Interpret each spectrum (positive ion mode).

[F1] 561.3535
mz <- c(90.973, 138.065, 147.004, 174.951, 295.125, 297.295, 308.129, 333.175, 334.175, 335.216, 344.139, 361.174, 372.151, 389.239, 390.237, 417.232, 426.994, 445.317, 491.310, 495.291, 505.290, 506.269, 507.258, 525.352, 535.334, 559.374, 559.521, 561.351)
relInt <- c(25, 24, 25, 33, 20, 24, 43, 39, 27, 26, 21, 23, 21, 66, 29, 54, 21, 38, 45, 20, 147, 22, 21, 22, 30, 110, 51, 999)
Ion formula probably C29H50N2NaO7+. This scan alone may not settle the call. (p = 0.70). Retention time: 409 s.
Assigned peaks: m/z 147.004 C3H3N2O5+ | m/z 295.125 C12H20N2NaO5+ | m/z 308.129 C19H18NO3+ | m/z 335.216 C15H31N2O6+ | m/z 361.174 C17H26N2NaO5+ | m/z 505.290 C25H42N2NaO7+ (C4H8 lost) | m/z 535.334 C27H48N2NaO7+ (C2H2 lost) | m/z 561.351 C29H50N2NaO7+ precursor
Possible structures for C29H50N2O7 [M+Na]+ (probability): 0.31 CCCCCCCCCCCCCCCC(=O)NC(CCC(=O)ON1C(=O)CCC1=O)C(=O)OC(C)(C)C | 0.03 CC1CCCCCCCCCC(OC(=O)CCC(=O)OC(C)(C)C)C(=O)CC(N2CCN(C)CC2)C(=O)O1 | 0.66 none of these

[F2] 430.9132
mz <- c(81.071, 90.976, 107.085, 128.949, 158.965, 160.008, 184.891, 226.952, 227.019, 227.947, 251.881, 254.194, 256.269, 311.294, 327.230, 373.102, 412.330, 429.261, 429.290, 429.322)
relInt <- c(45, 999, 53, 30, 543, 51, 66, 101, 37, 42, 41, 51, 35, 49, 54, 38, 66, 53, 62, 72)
Probably not a sample metabolite as such: salt cluster ion, C6H6O12Na7+. (p = 0.84). Retention time: 411 s.

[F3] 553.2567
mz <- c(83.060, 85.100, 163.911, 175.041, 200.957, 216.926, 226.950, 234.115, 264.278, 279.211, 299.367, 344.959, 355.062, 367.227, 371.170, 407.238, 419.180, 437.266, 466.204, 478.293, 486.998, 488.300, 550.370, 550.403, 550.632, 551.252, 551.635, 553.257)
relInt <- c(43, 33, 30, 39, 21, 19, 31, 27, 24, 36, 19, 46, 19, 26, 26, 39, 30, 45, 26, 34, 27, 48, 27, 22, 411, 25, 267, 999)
Low-mass fragments fit 85.100 C6H13+, 83.060 C4H7N2+. No confident formula. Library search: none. Retention time: 413 s.

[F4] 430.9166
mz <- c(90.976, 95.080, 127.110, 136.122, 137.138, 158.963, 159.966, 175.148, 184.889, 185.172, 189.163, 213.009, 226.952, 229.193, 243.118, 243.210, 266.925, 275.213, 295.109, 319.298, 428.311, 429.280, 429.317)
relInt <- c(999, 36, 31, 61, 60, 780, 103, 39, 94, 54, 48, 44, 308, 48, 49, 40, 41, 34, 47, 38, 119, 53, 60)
Probably not a sample metabolite as such: salt cluster ion, C6H6O12Na7+. (p = 0.84). Retention time: 414 s.

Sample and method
Source: Propionibacterium humerusii
MS platform: maXis
Preparation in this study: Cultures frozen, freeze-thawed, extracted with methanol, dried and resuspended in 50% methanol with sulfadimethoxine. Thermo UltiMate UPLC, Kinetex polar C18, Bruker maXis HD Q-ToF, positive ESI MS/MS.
Material: bacterial culture
Method: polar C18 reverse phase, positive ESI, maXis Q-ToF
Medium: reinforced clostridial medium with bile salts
Extract: methanol
Strain: Propionibacterium acnes HL044PA1
Time: 72 h anaerobic incubation
Dataset: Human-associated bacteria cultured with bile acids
